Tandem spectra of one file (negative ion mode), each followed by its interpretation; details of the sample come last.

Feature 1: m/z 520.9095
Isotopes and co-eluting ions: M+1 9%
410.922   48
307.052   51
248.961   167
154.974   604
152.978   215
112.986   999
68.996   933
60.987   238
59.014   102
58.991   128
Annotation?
Reads as inorganic or metal-containing ion. Confidence 0.80. It comes off at 6.7 min. Energy setting: 60.

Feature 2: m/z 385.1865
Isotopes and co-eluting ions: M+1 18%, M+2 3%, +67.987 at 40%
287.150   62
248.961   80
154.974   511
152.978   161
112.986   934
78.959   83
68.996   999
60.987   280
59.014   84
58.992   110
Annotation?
Ion formula probably C19H29O8-. Another ion of the same compound would help confirm this. Much of the strong signal is not assigned to this ion. It comes off at 6.6 min. Energy setting: 60.

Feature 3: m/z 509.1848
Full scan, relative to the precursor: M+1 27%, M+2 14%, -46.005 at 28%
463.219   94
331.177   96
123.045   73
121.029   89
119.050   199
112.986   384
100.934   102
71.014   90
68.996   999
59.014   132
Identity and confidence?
Ion formula probably C19H34NaO14-. Another ion of the same compound would help confirm this. Confidence 0.72. It comes off at 6.4 min. Energy setting: 60.
Fragment ions: m/z 331.177 C16H27O7- (loss of C3H7NaO7); m/z 123.045 C7H7O2-; m/z 121.029 C7H5O2-; m/z 119.050 C8H7O-; m/z 112.986 C2H2NaO4-; m/z 71.014 C3H3O2-; m/z 68.996 CH2NaO2-; m/z 59.014 C2H3O2-

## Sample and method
Source: Quercus ilex
Instrument: Thermo Q Exactive Orbitrap
Material: leaf
Treatment: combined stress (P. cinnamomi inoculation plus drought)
Time: day 12
Method: negative mode
Sample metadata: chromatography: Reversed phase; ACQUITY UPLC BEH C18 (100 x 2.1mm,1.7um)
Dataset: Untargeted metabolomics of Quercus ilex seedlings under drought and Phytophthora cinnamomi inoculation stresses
